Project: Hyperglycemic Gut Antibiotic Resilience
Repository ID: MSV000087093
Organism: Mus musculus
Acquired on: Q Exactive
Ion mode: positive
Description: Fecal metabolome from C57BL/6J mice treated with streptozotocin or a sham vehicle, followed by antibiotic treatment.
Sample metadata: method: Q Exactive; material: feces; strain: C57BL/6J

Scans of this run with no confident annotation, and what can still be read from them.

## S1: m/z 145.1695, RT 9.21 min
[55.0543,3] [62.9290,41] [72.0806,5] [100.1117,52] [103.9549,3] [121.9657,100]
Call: Likely formula C8H20N2 ([M+H]+, ion C8H21N2+). Much of the strong signal is not assigned to this ion.

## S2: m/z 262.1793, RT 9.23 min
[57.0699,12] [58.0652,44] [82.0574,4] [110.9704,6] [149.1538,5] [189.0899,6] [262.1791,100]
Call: Likely formula C16H23NO2 ([M+H]+, ion C16H24NO2+). Confidence 0.82.
Structure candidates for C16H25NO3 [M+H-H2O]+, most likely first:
Axomadol, COc1cccc(C2(O)CC(O)CCC2CN(C)C)c1 (0.13)
none of these (0.87)
Peaks:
m/z 262.1791 C16H24NO2+ precursor
m/z 58.0652 C3H8N+
m/z 57.0699 C4H9+

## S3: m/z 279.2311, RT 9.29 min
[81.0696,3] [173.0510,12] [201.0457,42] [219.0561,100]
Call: Best ion formula, uncertain: C18H31O2+. This scan alone may not settle the call.

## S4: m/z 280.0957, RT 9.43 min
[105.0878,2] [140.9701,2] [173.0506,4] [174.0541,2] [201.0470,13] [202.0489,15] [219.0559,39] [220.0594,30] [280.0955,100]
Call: Reads as calcium adduct ion (CaC11H18N3O3+). Confidence 0.67.

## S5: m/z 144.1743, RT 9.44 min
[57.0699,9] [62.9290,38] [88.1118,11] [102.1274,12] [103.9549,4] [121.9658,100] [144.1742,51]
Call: Best ion formula, uncertain: C9H22N+. Much of the strong signal is not assigned to this ion.

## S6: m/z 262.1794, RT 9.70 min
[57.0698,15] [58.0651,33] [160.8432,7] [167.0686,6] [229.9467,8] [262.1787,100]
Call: The ion is C16H24NO2+. This scan alone may not settle the call. Confidence 0.96.
Peaks:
m/z 262.1787 C16H24NO2+ precursor
m/z 58.0651 C3H8N+
m/z 57.0698 C4H9+

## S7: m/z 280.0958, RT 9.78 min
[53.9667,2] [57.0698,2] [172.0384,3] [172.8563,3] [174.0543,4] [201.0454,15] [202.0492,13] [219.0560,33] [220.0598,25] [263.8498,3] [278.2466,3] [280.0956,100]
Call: Reads as calcium adduct ion (CaC11H18N3O3+). Confidence 0.67.

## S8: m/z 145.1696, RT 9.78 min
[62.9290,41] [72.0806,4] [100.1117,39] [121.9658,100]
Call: Likely formula C8H20N2 ([M+H]+, ion C8H21N2+). Much of the strong signal is not assigned to this ion.
